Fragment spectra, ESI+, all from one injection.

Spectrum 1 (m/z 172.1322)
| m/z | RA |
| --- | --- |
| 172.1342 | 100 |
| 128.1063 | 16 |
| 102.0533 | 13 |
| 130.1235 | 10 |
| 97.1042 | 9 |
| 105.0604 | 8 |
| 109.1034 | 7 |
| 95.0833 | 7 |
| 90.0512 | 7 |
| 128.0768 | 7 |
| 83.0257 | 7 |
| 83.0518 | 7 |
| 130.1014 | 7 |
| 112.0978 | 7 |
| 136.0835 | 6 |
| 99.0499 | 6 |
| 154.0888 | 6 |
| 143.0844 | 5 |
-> Ion C9H18NO2+, likely [M+H]+ of C9H17NO2; structure open. RT 2.3 min.

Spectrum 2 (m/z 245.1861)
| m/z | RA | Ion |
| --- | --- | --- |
| 245.1853 | 100 | C12H25N2O3+ (precursor) |
| 228.1606 | 47 | C12H22NO3+ (loss of NH3) |
| 86.0961 | 16 | C5H12N+ (loss of C7H13NO3) |
| 211.1325 | 12 |  |
| 184.1347 | 11 | C10H18NO2+ (loss of C2H7NO) |
| 210.1469 | 10 | C12H20NO2+ (loss of H2O + NH3) |
| 132.1017 | 5 | C6H14NO2+ (loss of C6H11NO) |
| 229.1672 | 5 |  |
| 199.1733 | 4 |  |
| 182.1521 | 3 | C11H20NO+ (loss of CH5NO2) |
| 209.1203 | 3 |  |
| 212.1340 | 3 |  |
| 200.1417 | 2 |  |
| 199.1025 | 2 |  |
| 181.0865 | 2 |  |
| 226.1400 | 2 |  |
| 227.1821 | 1 |  |
| 111.0461 | 1 |  |
-> Tentative composition C12H25N2O3+. RT 2.3 min.

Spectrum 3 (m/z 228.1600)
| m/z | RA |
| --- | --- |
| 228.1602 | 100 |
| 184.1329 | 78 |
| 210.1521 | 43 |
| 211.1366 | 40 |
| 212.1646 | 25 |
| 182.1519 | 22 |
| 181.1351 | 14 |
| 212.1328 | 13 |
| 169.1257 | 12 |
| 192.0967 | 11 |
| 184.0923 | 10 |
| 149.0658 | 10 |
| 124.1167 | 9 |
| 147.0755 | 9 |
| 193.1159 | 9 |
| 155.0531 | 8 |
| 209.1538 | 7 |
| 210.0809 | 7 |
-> Tentative composition C12H22NO3+. RT 2.3 min.

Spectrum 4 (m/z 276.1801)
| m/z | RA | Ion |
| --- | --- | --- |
| 276.1804 | 100 | C13H26NO5+ (precursor) |
| 118.0502 | 65 | C4H8NO3+ (loss of C9H18O2) |
| 198.1504 | 25 | C11H20NO2+ (loss of C2H6O3) |
| 100.0404 | 13 | C4H6NO2+ (loss of C9H20O3) |
| 184.1332 | 13 | C10H18NO2+ (loss of C3H8O3) |
| 216.1613 | 12 | C11H22NO3+ (loss of C2H4O2) |
| 218.1370 | 11 | C10H20NO4+ (loss of C3H6O) |
| 114.1282 | 10 | C7H16N+ (loss of C6H10O5) |
| 240.1626 | 8 |  |
| 114.0562 | 8 | C5H8NO2+ (loss of C8H18O3) |
| 226.1165 | 7 |  |
| 88.0410 | 7 | C3H6NO2+ (loss of C10H20O3) |
| 211.1320 | 6 | C12H19O3+ (loss of CH7NO2) |
| 243.1441 | 6 |  |
| 258.1772 | 6 |  |
| 208.1082 | 6 |  |
| 258.1518 | 6 |  |
| 101.0480 | 6 |  |
-> Ion C13H26NO5+, likely [M+H]+ of C13H25NO5; structure open. This scan alone may not settle the call. RT 2.4 min.

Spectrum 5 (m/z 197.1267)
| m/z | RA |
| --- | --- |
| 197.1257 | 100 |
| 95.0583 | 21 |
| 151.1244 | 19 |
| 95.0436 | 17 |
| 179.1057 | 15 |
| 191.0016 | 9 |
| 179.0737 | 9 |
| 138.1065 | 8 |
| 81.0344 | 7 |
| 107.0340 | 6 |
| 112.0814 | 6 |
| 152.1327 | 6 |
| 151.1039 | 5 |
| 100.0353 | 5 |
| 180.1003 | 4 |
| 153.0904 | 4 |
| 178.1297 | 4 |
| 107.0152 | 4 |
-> Losses from the precursor: NH3 to 180.1003. RT 2.4 min.

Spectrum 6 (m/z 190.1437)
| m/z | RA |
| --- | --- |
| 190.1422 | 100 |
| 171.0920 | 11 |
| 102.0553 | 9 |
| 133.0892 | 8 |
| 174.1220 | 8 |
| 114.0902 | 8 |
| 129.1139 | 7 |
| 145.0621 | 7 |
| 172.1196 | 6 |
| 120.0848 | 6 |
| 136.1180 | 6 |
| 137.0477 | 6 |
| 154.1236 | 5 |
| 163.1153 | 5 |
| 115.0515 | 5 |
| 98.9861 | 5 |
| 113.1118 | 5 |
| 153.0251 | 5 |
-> Tentative composition C9H20NO3+. This scan alone may not settle the call. RT 2.4 min.

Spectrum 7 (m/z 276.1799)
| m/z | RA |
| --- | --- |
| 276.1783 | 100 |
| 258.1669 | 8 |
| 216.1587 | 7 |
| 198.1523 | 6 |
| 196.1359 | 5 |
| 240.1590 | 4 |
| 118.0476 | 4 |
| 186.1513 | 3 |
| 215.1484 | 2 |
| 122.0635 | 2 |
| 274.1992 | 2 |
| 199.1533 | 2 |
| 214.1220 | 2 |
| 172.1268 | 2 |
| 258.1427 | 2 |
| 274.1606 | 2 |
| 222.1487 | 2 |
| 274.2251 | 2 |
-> Tentative composition C13H26NO5+. This scan alone may not settle the call. RT 2.4 min.

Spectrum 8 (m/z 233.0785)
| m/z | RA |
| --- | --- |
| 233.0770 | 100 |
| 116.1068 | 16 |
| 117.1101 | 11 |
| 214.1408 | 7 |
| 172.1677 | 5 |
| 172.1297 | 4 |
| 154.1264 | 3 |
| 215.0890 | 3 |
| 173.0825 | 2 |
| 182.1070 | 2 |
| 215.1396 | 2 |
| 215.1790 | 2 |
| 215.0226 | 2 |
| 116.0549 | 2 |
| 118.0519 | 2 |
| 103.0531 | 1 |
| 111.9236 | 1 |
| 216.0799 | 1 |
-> Tentative composition C11H14NaO4+. This scan alone may not settle the call. RT 2.4 min.

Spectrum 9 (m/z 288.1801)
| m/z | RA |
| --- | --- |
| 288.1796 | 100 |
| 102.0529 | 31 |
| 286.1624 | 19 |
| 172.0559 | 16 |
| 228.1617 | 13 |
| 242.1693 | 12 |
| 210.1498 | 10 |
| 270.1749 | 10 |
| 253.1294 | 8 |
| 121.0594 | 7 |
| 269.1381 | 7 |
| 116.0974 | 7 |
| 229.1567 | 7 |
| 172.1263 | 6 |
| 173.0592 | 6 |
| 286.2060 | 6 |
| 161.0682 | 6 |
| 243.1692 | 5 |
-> Tentative composition C14H26NO5+. RT 2.5 min.

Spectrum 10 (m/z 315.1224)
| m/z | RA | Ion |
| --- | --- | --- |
| 149.0594 | 100 | C9H9O2+ (loss of C9H10O3) |
| 105.0366 | 11 |  |
| 150.0651 | 9 |  |
| 226.1402 | 6 |  |
| 313.1211 | 4 |  |
| 149.0247 | 4 |  |
| 258.1740 | 4 |  |
| 106.0436 | 4 |  |
| 212.1637 | 4 |  |
| 298.1482 | 3 |  |
| 271.0922 | 3 |  |
| 180.1332 | 3 |  |
| 225.1114 | 3 |  |
| 233.1631 | 3 |  |
| 150.0243 | 3 |  |
| 186.1153 | 3 |  |
| 172.0701 | 3 |  |
| 258.1394 | 3 |  |
-> [M+H]+ of C18H18O5, probably Diethylene glycol dibenzoate, O=C(OCCOCCOC(=O)c1ccccc1)c1ccccc1. This scan alone may not settle the call. RT 2.5 min.
Structure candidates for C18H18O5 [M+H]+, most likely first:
  Diethylene glycol dibenzoate, O=C(OCCOCCOC(=O)c1ccccc1)c1ccccc1, p=0.87
  not listed, p=0.13

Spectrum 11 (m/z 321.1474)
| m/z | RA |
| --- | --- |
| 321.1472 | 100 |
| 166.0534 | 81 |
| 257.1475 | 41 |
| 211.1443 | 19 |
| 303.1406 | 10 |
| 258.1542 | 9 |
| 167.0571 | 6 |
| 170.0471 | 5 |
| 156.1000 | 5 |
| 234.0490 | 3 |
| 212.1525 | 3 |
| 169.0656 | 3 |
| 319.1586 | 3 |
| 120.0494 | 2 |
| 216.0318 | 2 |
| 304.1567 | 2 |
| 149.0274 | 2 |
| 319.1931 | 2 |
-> Candidate ion formulas, none certain: C13H25N2O5S+, score 0.42. RT 2.5 min.

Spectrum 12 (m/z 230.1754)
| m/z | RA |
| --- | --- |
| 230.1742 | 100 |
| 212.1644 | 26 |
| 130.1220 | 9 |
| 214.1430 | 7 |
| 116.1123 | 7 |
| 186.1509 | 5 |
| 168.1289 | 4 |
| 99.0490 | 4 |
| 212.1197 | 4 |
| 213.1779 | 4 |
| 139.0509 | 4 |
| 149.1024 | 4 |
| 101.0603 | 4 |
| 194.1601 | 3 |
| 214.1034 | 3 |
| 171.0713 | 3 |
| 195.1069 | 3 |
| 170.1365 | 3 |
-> Ion C12H24NO3+, likely [M+H]+ of C12H23NO3; structure open. RT 2.5 min.

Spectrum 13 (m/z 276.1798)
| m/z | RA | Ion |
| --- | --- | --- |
| 276.1800 | 100 | C13H26NO5+ (precursor) |
| 226.1414 | 13 | C12H20NO3+ (loss of CH6O2) |
| 184.1321 | 11 | C10H18NO2+ (loss of C3H8O3) |
| 258.1703 | 8 | C13H24NO4+ (loss of H2O) |
| 191.1070 | 4 | C12H15O2+ (loss of CH11NO3) |
| 208.1357 | 3 | C12H18NO2+ (loss of CH8O3) |
| 202.1414 | 3 |  |
| 198.1441 | 3 |  |
| 241.1579 | 3 |  |
| 170.1172 | 3 | C9H16NO2+ (loss of C4H10O3) |
| 102.0564 | 2 | C4H8NO2+ (loss of C9H18O3) |
| 182.1551 | 2 | C11H20NO+ (loss of C2H6O4) |
| 216.1586 | 2 | C11H22NO3+ (loss of C2H4O2) |
| 259.1578 | 2 |  |
| 274.2018 | 2 |  |
| 230.1743 | 2 | C12H24NO3+ (loss of CH2O2) |
| 259.0984 | 2 |  |
| 185.1477 | 2 |  |
-> Tentative composition C13H26NO5+. This scan alone may not settle the call. RT 2.6 min.
Structure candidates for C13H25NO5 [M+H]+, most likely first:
  CCC1C(CO)OC(COC)C(C)(NC(C)=O)C1O, p=0.07
  COC(=O)CCCCCN1CC(O)C(O)C(O)C1C, p=0.03
  not listed, p=0.90

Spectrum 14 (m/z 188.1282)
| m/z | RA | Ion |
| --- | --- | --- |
| 170.1175 | 100 | C9H16NO2+ (loss of H2O) |
| 188.1303 | 29 | C9H18NO3+ (precursor) |
| 171.1237 | 28 |  |
| 142.1253 | 10 |  |
| 169.0855 | 8 |  |
| 170.0768 | 7 |  |
| 91.0556 | 7 | C7H7+ (loss of C2H11NO3) |
| 153.0931 | 6 |  |
| 88.0744 | 6 | C4H10NO+ (loss of C5H8O2) |
| 107.0546 | 6 |  |
| 88.0426 | 6 |  |
| 126.0964 | 6 |  |
| 170.1565 | 6 |  |
| 99.0040 | 5 |  |
| 109.1008 | 5 | C8H13+ (loss of CH5NO3) |
| 136.0873 | 5 |  |
| 125.0974 | 5 | C8H13O+ (loss of CH5NO2) |
| 131.0962 | 5 |  |
-> Ion C9H18NO3+, likely [M+H]+ of C9H17NO3; structure open. This scan alone may not settle the call. RT 2.6 min.
Structure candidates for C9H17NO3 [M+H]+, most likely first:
  8-amino-7-oxononanoic acid, CC(N)C(=O)CCCCCC(=O)O, p=0.25
  not listed, p=0.75

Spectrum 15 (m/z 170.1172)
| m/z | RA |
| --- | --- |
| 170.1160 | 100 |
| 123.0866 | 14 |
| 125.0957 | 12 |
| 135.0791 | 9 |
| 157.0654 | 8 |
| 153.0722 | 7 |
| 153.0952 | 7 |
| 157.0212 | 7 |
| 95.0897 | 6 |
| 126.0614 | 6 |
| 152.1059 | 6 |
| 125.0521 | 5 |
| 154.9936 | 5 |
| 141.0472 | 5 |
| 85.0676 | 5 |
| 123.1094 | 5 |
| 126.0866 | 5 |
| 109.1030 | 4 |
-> Tentative composition C9H16NO2+. RT 2.6 min.

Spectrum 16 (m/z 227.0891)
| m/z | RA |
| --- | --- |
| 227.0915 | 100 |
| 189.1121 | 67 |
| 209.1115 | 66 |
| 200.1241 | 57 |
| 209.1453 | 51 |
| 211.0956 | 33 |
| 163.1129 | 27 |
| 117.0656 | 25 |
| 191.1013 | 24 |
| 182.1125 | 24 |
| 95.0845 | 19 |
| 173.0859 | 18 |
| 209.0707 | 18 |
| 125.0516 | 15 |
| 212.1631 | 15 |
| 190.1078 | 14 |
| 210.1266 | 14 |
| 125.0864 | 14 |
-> Tentative composition C11H15O5+. This scan alone may not settle the call. RT 2.6 min.

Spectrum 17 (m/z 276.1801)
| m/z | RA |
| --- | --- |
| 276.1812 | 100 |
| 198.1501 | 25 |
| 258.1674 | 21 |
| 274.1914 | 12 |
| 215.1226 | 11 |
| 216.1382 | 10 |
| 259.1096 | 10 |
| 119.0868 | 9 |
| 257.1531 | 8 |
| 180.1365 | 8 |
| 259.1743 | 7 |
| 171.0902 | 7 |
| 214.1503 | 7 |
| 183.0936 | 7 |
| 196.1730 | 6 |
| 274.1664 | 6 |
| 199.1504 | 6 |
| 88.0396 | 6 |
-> Tentative composition C13H26NO5+. This scan alone may not settle the call. RT 2.6 min.

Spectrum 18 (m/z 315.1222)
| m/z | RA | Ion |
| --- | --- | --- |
| 149.0596 | 100 | C9H9O2+ (loss of C9H10O3) |
| 313.1717 | 24 |  |
| 313.1051 | 13 |  |
| 128.0724 | 9 |  |
| 295.1573 | 6 |  |
| 296.1583 | 6 |  |
| 105.0283 | 4 |  |
| 253.1459 | 4 |  |
| 241.1067 | 4 |  |
| 280.1442 | 4 |  |
| 117.0601 | 3 |  |
| 150.0596 | 3 |  |
| 151.0719 | 3 |  |
| 298.1856 | 3 |  |
| 236.1633 | 3 |  |
| 297.1834 | 3 |  |
| 313.0576 | 3 |  |
| 123.0449 | 3 |  |
-> [M+H]+ of C18H18O5; best candidate, uncertain: Diethylene glycol dibenzoate, O=C(OCCOCCOC(=O)c1ccccc1)c1ccccc1. This scan alone may not settle the call. RT 2.6 min.
Structure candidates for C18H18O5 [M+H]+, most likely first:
  Diethylene glycol dibenzoate, O=C(OCCOCCOC(=O)c1ccccc1)c1ccccc1, p=0.62
  not listed, p=0.38

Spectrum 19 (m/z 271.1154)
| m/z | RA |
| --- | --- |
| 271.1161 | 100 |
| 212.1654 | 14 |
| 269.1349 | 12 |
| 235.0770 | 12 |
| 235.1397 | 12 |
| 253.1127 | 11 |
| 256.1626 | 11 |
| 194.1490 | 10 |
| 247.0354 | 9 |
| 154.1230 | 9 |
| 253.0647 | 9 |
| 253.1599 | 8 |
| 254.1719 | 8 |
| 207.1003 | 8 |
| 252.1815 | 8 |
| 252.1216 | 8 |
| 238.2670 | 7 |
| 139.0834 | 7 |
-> Ion formula C11H20NaO6+; adduct and structure open. Another ion of the same compound would help confirm this. RT 2.6 min.

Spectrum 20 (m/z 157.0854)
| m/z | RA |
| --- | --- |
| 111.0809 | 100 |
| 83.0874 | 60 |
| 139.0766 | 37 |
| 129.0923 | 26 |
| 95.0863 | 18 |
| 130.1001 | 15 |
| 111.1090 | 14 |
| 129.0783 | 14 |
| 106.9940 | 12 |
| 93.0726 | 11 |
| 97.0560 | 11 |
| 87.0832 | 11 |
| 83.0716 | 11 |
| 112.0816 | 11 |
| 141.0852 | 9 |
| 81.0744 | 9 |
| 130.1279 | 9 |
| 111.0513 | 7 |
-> Losses from the precursor: CH2O2 to 111.0809. Candidate ion formulas, none certain: C8H13O3+, score 0.93. Under C8H13O3+: fragment formulas: 139.0766 C8H11O2+, 129.0923 C7H13O2+, 111.0809 C7H11O+, 95.0863 C7H11+, 83.0874 C6H11+. RT 2.7 min.

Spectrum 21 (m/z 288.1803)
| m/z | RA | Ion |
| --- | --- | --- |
| 288.1812 | 100 | C14H26NO5+ (precursor) |
| 174.0755 | 40 | C7H12NO4+ (loss of C7H14O) |
| 128.0695 | 17 | C6H10NO2+ (loss of C8H16O3) |
| 174.1145 | 12 | C8H16NO3+ (loss of C6H10O2) |
| 102.0548 | 9 | C4H8NO2+ (loss of C10H18O3) |
| 156.0652 | 8 | C7H10NO3+ (loss of C7H16O2) |
| 254.1380 | 7 | C13H20NO4+ (loss of CH6O) |
| 242.1755 | 6 | C13H24NO3+ (loss of CH2O2) |
| 175.0745 | 4 | C11H11O2+ (loss of C3H15NO3) |
| 230.1720 | 4 |  |
| 126.0916 | 3 | C7H12NO+ (loss of C7H14O4) |
| 212.1565 | 3 |  |
| 138.0532 | 3 |  |
| 272.1503 | 3 | C13H22NO5+ (loss of CH4) |
| 240.1617 | 2 | C13H22NO3+ (loss of CH4O2) |
| 175.1125 | 2 | C12H15O+ (loss of C2H11NO4) |
| 129.0723 | 2 |  |
| 196.1730 | 2 |  |
-> Ion C14H26NO5+, likely [M+H]+ of C14H25NO5; structure open. Class: Carboxylic acids and derivatives. RT 2.7 min.

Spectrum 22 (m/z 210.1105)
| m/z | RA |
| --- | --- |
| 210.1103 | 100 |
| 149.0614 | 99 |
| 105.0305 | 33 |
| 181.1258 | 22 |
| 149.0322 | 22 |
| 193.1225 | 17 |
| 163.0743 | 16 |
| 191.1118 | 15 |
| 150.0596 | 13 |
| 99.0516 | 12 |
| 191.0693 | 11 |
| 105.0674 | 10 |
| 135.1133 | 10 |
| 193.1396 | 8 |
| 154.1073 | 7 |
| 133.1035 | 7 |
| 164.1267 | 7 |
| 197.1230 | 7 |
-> Ion formula C11H16NO3+; adduct and structure open. This scan alone may not settle the call. RT 2.7 min.

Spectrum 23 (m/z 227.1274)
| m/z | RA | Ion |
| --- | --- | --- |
| 209.1166 | 100 | C12H17O3+ (loss of H2O) |
| 227.1279 | 92 | C12H19O4+ (precursor) |
| 165.0506 | 21 |  |
| 209.1509 | 16 |  |
| 191.1105 | 11 |  |
| 211.1002 | 10 |  |
| 163.1081 | 10 |  |
| 210.1194 | 8 |  |
| 168.1167 | 6 |  |
| 135.1127 | 6 |  |
| 145.0986 | 6 |  |
| 121.1013 | 5 | C9H13+ (loss of C3H6O4) |
| 99.0465 | 5 |  |
| 191.0726 | 5 |  |
| 127.0743 | 5 | C7H11O2+ (loss of C5H8O2) |
| 173.0608 | 5 |  |
| 167.1407 | 5 |  |
| 123.0758 | 5 |  |
-> Ion C12H19O4+, likely [M+H]+ of C12H18O4; structure open. RT 2.7 min.

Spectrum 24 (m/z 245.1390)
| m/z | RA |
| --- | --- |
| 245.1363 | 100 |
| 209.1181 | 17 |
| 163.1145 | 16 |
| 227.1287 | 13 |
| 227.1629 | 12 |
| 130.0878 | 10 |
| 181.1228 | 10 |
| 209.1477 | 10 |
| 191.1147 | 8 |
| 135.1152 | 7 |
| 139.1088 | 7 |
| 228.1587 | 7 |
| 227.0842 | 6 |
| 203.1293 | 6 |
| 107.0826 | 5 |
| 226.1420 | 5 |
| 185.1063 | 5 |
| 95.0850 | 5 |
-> Tentative composition C12H21O5+. This scan alone may not settle the call. RT 2.8 min.

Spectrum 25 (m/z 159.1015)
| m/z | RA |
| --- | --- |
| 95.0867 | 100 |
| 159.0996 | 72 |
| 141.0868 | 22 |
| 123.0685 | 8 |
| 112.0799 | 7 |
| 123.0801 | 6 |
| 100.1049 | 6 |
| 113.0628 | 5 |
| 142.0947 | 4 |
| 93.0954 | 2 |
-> Losses from the precursor: CH2O2 + H2O to 95.0867. By mass alone: 95.0867 C7H11+. Candidate ion formulas, none certain: C8H15O3+, score 0.42. RT 2.8 min.

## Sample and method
Species: Homo sapiens
Instrument: maXis
Study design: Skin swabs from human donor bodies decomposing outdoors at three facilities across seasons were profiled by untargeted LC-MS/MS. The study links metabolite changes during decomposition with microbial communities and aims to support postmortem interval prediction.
Treatment: decomposition of donor body outdoors
Extract: 80% methanol
Material: skin swab
Clinical group: deceased
Method: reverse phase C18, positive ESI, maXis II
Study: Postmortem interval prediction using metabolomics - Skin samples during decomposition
